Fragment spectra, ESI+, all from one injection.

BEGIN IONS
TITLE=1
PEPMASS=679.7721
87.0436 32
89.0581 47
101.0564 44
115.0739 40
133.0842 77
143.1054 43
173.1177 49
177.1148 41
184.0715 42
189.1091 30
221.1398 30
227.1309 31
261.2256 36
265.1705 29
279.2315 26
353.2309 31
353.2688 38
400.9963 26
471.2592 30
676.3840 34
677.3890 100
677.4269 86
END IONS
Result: Low-mass fragments fit 87.0436 C4H7O2+. No confident formula. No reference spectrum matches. Eluted at 303 s.

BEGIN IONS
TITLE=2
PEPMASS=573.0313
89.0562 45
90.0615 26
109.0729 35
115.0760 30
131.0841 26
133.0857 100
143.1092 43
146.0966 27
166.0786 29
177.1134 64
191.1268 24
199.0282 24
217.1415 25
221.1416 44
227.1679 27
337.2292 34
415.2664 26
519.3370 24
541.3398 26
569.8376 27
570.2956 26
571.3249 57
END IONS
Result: Low-mass fragments fit 146.0966 C10H12N+, 133.0857 C6H13O3+. Possible markers: 133.0857 (polyethylene glycol unit). No confident formula. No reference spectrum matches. Eluted at 273 s.

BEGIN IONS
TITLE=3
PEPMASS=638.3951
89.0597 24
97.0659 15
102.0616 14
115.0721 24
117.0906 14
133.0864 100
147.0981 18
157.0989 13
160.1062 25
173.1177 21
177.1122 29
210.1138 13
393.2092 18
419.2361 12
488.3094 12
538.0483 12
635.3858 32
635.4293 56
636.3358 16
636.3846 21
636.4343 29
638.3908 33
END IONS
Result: Low-mass fragments fit 117.0906 C6H13O2+, 89.0597 C4H9O2+. Possible markers: 89.0597 (polyethylene glycol unit). No confident formula. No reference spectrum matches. Eluted at 298 s.

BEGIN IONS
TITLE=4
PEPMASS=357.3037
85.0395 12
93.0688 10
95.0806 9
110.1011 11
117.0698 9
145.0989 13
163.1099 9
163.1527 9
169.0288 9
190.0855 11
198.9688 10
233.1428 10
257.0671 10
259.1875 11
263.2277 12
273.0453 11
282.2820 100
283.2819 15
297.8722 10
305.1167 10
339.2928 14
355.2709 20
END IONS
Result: Losses from the precursor: H2O to 339.2928. Low-mass fragments fit 117.0698 C9H9+, 85.0395 C3H5N2O+. No confident formula. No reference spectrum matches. Eluted at 346 s.

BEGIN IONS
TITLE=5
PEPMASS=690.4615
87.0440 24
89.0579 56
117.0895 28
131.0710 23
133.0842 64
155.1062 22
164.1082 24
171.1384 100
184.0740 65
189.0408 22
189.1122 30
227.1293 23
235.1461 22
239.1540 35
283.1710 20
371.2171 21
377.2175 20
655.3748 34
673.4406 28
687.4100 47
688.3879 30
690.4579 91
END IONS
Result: Low-mass fragments fit 155.1062 C9H15O2+, 87.0440 C4H7O2+. No confident formula. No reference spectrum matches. Eluted at 292 s.

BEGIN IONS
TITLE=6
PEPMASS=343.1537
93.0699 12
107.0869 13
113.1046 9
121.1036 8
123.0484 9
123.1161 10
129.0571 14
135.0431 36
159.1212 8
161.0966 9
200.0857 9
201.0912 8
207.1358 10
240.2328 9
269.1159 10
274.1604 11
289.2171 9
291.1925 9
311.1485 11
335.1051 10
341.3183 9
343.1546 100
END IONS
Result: Ion C20H23O5+, likely [M+H]+ of C20H22O5; structure open. Eluted at 286 s.

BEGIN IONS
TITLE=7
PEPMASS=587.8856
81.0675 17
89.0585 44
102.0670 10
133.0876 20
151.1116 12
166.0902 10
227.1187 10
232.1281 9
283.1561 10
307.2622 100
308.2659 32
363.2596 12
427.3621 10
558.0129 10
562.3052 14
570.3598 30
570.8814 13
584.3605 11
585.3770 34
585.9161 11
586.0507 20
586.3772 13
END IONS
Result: Low-mass fragments fit 151.1116 C10H15O+. No confident formula. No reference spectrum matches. Eluted at 353 s.

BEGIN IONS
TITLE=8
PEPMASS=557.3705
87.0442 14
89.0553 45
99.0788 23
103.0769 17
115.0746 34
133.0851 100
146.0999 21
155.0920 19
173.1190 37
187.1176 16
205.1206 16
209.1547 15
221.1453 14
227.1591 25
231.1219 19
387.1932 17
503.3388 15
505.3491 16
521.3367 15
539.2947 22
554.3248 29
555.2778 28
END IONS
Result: Losses from the precursor: 3 H2O to 503.3388. Low-mass fragments fit 155.0920 C6H11N4O+, 87.0442 C4H7O2+. No confident formula. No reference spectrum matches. Eluted at 273 s.
